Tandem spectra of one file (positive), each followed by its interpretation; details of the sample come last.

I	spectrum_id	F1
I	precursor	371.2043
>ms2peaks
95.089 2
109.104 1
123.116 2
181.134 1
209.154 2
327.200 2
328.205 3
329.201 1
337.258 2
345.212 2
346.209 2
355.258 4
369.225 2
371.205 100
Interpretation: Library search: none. No confident formula. Fragments with one fitting formula: 123.116 C9H15+. Retention time: 333 s.

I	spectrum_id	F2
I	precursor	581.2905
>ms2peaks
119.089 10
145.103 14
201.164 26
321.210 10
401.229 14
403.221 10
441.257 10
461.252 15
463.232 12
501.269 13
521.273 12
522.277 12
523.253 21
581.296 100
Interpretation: Ion formula probably C28H46NaO11+. This scan alone may not settle the call. Estimated probability 0.74. Retention time: 337 s.
Peaks: 201.164 C15H21+; 401.229 C22H34NaO5+; 463.232 C25H35O8+; 522.277 C26H43NaO9+•; 581.296 C28H46NaO11+ precursor

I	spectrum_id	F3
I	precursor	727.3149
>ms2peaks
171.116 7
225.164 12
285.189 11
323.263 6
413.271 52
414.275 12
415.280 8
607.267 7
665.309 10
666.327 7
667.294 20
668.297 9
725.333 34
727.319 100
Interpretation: Ion formula probably C33H52NaO16+. This scan alone may not settle the call. Retention time: 331 s.

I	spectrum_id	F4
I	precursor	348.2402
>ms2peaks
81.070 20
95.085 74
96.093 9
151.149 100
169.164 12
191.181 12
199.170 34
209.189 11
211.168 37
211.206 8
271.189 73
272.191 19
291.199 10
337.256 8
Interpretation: Ion formula probably C17H34NO6+. This scan alone may not settle the call. Estimated probability 0.63. Retention time: 338 s.
Peaks: 81.070 C6H9+; 95.085 C7H11+; 209.189 C14H25O+; 211.168 C13H23O2+; 211.206 C14H27O+; 271.189 C15H27O4+ loss of C2H7NO2

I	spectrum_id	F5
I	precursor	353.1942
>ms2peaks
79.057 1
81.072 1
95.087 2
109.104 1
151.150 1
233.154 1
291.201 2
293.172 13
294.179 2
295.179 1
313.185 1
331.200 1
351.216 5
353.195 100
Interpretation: Ion formula C17H30NaO6+; adduct and structure open. This scan alone may not settle the call. Estimated probability 0.92. Retention time: 339 s.
Peaks: 233.154 C15H21O2+; 293.172 C15H26NaO4+ loss of C2H4O2; 353.195 C17H30NaO6+ precursor

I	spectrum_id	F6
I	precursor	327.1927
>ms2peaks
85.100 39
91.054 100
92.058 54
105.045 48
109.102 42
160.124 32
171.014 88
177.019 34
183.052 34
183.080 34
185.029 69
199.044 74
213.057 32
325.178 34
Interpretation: Ion formula probably C19H28NaO3+. Retention time: 333 s.

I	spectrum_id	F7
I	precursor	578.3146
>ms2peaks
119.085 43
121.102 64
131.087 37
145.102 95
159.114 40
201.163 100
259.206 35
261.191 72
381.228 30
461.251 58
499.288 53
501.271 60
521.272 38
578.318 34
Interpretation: Ion formula probably C27H48NO12+. This scan alone may not settle the call. Estimated probability 0.81. Retention time: 334 s.
Peaks: 119.085 C9H11+; 145.102 C11H13+; 201.163 C15H21+; 259.206 C18H27O+; 381.228 C21H33O6+; 461.251 C26H37O7+; 499.288 C26H43O9+ loss of CH5NO3; 501.271 C25H41O10+ loss of C2H7NO2; 578.318 C27H48NO12+ precursor

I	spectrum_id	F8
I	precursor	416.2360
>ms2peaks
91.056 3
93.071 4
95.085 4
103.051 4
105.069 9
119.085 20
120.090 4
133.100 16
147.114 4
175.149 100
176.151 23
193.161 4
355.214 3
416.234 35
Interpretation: Tentatively Cc1cc(C(C)(C)C)cc(C)c1CN1CCN(c2ccc(S(N)(=O)=O)cc2)CC1 (C23H33N3O2S, [M+H]+). Estimated probability 0.52. Retention time: 331 s.
Peaks: 105.069 C8H9+; 119.085 C9H11+; 175.149 C13H19+; 416.234 C23H34N3O2S+ precursor
Ranked candidates for C23H33N3O2S [M+H]+: 0.52 Cc1cc(C(C)(C)C)cc(C)c1CN1CCN(c2ccc(S(N)(=O)=O)cc2)CC1; 0.48 something else

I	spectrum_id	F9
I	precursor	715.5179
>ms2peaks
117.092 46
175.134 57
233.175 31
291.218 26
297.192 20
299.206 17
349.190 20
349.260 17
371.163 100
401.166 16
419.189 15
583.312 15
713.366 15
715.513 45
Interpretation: Ion formula C36H75O13+; adduct and structure open. This scan alone may not settle the call. Retention time: 336 s.

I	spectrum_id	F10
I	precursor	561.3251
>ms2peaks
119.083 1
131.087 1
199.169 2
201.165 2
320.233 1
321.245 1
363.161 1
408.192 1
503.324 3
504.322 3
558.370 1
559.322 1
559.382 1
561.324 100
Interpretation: Ion formula C26H50NaO11+; adduct and structure open. This scan alone may not settle the call. Retention time: 344 s.

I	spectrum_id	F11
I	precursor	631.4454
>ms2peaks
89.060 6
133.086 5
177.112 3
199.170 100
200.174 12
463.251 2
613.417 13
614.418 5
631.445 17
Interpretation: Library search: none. No confident formula. Fragments with one fitting formula: 89.060 C4H9O2+. Retention time: 342 s.

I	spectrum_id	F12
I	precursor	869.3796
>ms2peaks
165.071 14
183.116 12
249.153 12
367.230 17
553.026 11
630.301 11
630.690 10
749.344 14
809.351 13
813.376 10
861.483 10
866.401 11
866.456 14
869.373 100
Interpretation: Ion formula probably C40H62NaO19+. This scan alone may not settle the call. Retention time: 336 s.

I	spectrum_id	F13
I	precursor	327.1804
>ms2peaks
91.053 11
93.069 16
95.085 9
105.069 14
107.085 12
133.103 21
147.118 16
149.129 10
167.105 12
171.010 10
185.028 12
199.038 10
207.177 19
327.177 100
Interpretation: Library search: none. No confident formula. Losses from the precursor: C6H12O6 to 147.118. Fragments with one fitting formula: 107.085 C8H11+, 105.069 C8H9+, 95.085 C7H11+, 93.069 C7H9+. Retention time: 334 s.

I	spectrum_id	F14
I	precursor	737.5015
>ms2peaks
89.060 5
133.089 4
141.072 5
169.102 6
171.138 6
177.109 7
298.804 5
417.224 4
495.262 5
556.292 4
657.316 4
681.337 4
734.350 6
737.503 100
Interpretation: Ion formula C36H74NaO13+; adduct and structure open. This ion alone may not settle the call. Retention time: 336 s.

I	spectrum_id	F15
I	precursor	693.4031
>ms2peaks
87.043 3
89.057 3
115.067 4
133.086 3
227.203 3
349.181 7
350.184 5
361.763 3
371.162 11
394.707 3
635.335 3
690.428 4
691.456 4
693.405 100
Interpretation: Ion formula probably C32H62NaO14+. This ion alone may not settle the call. Retention time: 345 s.

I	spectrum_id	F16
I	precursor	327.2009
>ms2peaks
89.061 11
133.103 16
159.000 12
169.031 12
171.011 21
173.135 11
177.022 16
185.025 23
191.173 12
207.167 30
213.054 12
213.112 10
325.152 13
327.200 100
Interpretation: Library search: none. No confident formula. Fragments with one fitting formula: 89.061 C4H9O2+. Often a marker: 89.061 (polyethylene glycol unit); isomers are possible. Retention time: 337 s.

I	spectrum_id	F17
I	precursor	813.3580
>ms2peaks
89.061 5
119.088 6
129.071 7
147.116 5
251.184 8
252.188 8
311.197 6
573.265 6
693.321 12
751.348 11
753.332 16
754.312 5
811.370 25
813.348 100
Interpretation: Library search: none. No confident formula. Fragments with one fitting formula: 147.116 C11H15+. Retention time: 338 s.

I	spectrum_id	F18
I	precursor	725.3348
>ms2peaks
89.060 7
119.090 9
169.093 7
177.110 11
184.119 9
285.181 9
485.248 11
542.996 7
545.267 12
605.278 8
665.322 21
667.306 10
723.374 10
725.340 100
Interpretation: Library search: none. No confident formula. Fragments with one fitting formula: 89.060 C4H9O2+. Often a marker: 89.060 (polyethylene glycol unit); isomers are possible. Retention time: 338 s.

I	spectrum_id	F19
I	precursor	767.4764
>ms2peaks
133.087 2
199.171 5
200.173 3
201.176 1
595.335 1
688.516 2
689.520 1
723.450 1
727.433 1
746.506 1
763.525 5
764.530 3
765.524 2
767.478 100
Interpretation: Ion formula probably C36H72NaO15+. This scan alone may not settle the call. Retention time: 343 s.

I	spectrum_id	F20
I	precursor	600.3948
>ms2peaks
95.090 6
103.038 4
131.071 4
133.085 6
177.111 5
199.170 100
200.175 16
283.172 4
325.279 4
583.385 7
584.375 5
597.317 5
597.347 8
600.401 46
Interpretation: Ion formula probably C28H58NO12+. Estimated probability 0.53. Retention time: 345 s.
Peaks: 199.170 C12H23O2+; 600.401 C28H58NO12+ precursor

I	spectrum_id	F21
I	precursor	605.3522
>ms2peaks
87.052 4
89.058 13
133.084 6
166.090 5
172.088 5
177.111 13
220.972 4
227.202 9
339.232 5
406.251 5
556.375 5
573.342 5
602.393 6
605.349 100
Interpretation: Ion formula C28H54NaO12+; adduct and structure open. This scan alone may not settle the call. Retention time: 345 s.

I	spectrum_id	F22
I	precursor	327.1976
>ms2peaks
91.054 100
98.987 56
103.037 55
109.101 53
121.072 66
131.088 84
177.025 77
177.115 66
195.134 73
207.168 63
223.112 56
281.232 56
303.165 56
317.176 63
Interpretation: Ion formula probably C21H27O3+. This scan alone may not settle the call. Retention time: 332 s.

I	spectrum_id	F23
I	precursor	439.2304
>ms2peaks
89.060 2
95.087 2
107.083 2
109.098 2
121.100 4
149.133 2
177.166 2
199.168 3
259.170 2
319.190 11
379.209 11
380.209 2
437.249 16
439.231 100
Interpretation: Likely formula C21H36O8 ([M+Na]+, ion C21H36NaO8+). Class: Carboxylic acids and derivatives. Estimated probability 0.96. Retention time: 346 s.
Peaks: 89.060 C4H9O2+; 121.100 C9H13+; 149.133 C11H17+; 199.168 C12H23O2+; 319.190 C19H27O4+; 379.209 C19H32NaO6+ loss of C2H4O2; 439.231 C21H36NaO8+ precursor

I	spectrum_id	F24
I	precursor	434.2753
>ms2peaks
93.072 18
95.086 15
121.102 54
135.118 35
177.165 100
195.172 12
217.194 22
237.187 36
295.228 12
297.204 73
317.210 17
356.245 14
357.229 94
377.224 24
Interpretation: Ion formula C21H40NO8+; adduct and structure open. This scan alone may not settle the call. Estimated probability 0.94. Retention time: 346 s.
Peaks: 95.086 C7H11+; 121.102 C9H13+; 217.194 C16H25+; 297.204 C17H29O4+; 317.210 C20H29O3+; 357.229 C19H33O6+ loss of C2H7NO2

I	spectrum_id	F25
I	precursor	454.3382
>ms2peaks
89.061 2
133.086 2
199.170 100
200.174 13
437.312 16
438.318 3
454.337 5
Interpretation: [M+NH4]+ of C22H44O8, probably CCCCCCCCCC(=O)OCCOCCOCCOCCOCCOCCO. Estimated probability 0.77. Retention time: 342 s.
Peaks: 199.170 C12H23O2+; 437.312 C22H45O8+ loss of NH3; 454.337 C22H48NO8+ precursor
Ranked candidates for C22H44O8 [M+NH4]+: 0.77 CCCCCCCCCC(=O)OCCOCCOCCOCCOCCOCCO; 0.23 something else

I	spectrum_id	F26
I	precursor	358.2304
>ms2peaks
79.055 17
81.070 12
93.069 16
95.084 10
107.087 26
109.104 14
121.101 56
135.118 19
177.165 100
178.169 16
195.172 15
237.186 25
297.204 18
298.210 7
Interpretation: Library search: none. No confident formula. Fragments with one fitting formula: 121.101 C9H13+, 93.069 C7H9+, 81.070 C6H9+. Retention time: 347 s.

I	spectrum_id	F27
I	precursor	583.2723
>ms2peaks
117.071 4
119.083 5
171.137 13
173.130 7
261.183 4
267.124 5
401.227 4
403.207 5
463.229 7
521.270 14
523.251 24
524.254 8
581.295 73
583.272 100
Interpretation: Ion formula probably C27H44NaO12+. This scan alone may not settle the call. Retention time: 333 s.

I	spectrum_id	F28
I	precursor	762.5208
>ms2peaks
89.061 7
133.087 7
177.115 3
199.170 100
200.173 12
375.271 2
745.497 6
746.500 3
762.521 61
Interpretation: Ion formula probably C36H76NO15+. This ion alone may not settle the call. Estimated probability 0.73. Retention time: 344 s.
Peaks: 199.170 C12H23O2+; 745.497 C36H73O15+ loss of NH3; 762.521 C36H76NO15+ precursor

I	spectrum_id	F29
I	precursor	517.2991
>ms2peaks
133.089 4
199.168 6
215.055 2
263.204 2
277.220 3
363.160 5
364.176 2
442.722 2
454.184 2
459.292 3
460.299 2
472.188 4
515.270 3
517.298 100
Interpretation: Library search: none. No confident formula. Retention time: 345 s.

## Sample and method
Organism: Homo sapiens
MS platform: maXis impact HD
Study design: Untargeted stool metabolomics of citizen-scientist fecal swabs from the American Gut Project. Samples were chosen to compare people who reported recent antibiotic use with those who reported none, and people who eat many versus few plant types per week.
Extract: 90% ethanol-water
Material: stool (fecal swab)
Method: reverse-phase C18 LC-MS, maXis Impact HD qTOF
Project: American Gut Phase 1 - Metabolomics
MassIVE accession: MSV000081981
